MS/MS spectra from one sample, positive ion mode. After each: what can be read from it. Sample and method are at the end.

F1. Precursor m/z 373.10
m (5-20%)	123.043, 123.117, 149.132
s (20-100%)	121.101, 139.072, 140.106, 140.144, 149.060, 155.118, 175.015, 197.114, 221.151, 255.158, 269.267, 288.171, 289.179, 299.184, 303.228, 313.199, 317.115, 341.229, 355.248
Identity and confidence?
Small ions: 149.132 C11H17+, 140.144 C9H18N+, 123.117 C9H15+, 121.101 C9H13+. No formula scored well. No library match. RT 8.0 min.

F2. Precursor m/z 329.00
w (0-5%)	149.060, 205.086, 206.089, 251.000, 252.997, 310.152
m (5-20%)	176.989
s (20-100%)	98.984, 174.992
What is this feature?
No formula scored well. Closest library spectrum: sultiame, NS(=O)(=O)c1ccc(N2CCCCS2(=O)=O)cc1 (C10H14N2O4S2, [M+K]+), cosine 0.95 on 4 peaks; too weak to name it. RT 8.1 min.

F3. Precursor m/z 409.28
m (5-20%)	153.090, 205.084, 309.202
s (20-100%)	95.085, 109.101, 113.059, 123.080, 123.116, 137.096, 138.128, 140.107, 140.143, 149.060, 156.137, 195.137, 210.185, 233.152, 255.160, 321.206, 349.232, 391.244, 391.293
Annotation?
Small ions: 140.143 C9H18N+, 140.107 C8H14NO+, 138.128 C9H16N+, 137.096 C9H13O+, 123.116 C9H15+, 123.080 C8H11O+, 109.101 C8H13+, 95.085 C7H11+. No formula scored well. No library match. RT 8.1 min.

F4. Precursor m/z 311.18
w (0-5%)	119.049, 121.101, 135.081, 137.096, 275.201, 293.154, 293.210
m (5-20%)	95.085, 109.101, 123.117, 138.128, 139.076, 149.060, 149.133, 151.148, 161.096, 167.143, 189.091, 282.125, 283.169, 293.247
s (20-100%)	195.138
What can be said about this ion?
Small ions: 167.143 C11H19O+, 151.148 C11H19+, 149.133 C11H17+, 138.128 C9H16N+, 123.117 C9H15+, 109.101 C8H13+, 95.085 C7H11+. No formula scored well. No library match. RT 8.2 min.

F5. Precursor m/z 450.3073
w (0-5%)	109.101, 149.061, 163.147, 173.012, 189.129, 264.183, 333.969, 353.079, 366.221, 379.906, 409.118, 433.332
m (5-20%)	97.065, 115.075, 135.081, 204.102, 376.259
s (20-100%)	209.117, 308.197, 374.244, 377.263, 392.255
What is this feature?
Small ions: 135.081 C9H11O+, 115.075 C6H11O2+. No formula scored well. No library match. RT 8.4 min.

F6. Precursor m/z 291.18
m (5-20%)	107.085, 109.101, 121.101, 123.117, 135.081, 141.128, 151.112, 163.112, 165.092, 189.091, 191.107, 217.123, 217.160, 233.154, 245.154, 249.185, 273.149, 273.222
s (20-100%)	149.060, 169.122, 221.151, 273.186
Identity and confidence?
Small ions: 169.122 C10H17O2+, 141.128 C9H17O+, 123.117 C9H15+, 109.101 C8H13+. No formula scored well. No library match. RT 8.5 min.

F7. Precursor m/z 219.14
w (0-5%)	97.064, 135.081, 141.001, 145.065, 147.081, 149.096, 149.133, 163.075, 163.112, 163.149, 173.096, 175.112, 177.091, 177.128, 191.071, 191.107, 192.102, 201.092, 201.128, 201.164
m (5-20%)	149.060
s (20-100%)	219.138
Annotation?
Small ions: 163.149 C12H19+, 163.112 C11H15O+, 149.133 C11H17+, 149.096 C10H13O+, 135.081 C9H11O+. No formula scored well. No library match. RT 8.6 min.

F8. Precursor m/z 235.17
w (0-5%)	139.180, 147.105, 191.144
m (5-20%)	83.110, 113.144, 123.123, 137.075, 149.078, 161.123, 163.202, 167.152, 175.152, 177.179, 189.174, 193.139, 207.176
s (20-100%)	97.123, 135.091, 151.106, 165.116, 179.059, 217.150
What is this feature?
No formula scored well. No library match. RT 8.7 min.

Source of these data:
Species: Homo sapiens
Mass spectrometer: LTQ Orbitrap Velos
Study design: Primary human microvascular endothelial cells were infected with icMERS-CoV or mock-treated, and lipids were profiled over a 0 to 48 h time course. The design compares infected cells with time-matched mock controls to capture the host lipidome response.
Treatment: icMERS-CoV infection
Material: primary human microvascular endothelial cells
Time: 48 h
Method: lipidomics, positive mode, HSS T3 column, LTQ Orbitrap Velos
Extract: MPLEx chloroform phase (lipids)
Title: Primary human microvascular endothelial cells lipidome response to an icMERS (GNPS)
Tags: omics, lipidomics, MERS-CoV
